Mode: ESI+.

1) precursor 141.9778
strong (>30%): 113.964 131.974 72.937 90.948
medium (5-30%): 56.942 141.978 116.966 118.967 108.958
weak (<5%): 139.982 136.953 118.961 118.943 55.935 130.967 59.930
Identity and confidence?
Reads as inorganic or metal-containing ion. (p = 0.80). Retention time: 18.9 min.

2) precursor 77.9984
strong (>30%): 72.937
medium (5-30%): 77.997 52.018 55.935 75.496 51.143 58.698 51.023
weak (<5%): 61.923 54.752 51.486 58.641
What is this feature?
Reads as inorganic or metal-containing ion. (p = 0.80). Retention time: 18.9 min.

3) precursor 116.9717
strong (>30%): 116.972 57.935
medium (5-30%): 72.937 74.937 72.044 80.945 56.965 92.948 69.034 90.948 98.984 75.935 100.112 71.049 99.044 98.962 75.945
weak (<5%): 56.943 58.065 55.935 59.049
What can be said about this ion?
Reads as inorganic or metal-containing ion. (p = 0.80). Retention time: 18.9 min.

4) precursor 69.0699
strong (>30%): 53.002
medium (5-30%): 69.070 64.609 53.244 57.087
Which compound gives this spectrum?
Tentative composition C5H9+. This ion alone may not settle the call. Retention time: 18.9 min.

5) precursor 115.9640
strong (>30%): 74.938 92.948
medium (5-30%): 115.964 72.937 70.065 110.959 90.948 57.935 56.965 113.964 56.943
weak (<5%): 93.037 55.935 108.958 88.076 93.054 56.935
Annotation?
Likely nickel adduct ion: NiC2H4NO+. (p = 0.82). Retention time: 18.9 min.

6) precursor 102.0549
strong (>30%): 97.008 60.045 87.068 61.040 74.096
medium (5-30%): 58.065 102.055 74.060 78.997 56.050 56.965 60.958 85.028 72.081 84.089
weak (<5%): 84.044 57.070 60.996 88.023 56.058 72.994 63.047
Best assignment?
Likely formula C4H7NO2 ([M+H]+, ion C4H8NO2+). Retention time: 18.9 min.

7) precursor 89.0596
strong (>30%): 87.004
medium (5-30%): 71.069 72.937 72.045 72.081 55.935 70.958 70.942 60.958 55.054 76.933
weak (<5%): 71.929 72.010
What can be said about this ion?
Small ions: 55.054 C4H7+. Retention time: 19.0 min.

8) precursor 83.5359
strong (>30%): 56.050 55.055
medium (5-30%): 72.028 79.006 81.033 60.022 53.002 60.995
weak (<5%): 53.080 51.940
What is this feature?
Not annotated. Retention time: 19.0 min.

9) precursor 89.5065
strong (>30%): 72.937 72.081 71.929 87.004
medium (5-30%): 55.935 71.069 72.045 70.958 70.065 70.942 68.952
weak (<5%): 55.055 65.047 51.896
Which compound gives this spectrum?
No annotation. Retention time: 19.0 min.

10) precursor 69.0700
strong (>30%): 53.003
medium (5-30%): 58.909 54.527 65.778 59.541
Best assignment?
Tentative composition C5H9+. A better scan would help confirm this. Retention time: 19.0 min.

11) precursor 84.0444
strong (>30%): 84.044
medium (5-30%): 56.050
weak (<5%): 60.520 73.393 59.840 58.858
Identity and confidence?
Likely formula C4H5NO ([M+H]+, ion C4H6NO+). A better scan would help confirm this. (p = 0.86). Retention time: 19.1 min.
Chance of each structure for C4H5NO [M+H]+: allyl isocyanate, C=CCN=C=O 0.07; 3-methylideneazetidin-2-one, C=C1CNC1=O 0.03; other 0.90
Annotated peaks: 84.044 C4H6NO+ precursor; 56.050 C3H6N+ (CO lost)

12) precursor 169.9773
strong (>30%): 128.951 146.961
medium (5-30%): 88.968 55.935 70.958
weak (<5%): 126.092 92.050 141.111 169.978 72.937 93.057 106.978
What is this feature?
Reads as inorganic or metal-containing ion. (p = 0.80). Retention time: 19.1 min.

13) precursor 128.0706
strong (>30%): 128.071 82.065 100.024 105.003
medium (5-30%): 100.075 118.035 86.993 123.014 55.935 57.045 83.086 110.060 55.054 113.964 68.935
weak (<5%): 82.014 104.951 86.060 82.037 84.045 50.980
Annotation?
Ion formula C6H10NO2+; adduct and structure open. Retention time: 19.1 min.

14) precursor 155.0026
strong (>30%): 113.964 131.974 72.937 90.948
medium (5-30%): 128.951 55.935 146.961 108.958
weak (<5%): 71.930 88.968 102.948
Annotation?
Reads as inorganic or metal-containing ion. (p = 0.80). Retention time: 19.1 min.

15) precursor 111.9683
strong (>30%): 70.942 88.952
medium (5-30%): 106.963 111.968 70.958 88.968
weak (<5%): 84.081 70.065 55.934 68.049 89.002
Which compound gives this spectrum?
Reads as inorganic or metal-containing ion. (p = 0.80). Retention time: 19.1 min.

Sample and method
Species: Homo sapiens
Preparation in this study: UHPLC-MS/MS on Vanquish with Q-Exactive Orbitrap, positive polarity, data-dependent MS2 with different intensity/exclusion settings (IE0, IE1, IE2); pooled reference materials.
Material: stool
Treatment: vegan diet
Extract: lyophilized
Method: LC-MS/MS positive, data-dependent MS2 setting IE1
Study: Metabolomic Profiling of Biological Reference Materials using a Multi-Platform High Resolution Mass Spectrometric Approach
Keywords: Metabolomics, Biofluid
Repository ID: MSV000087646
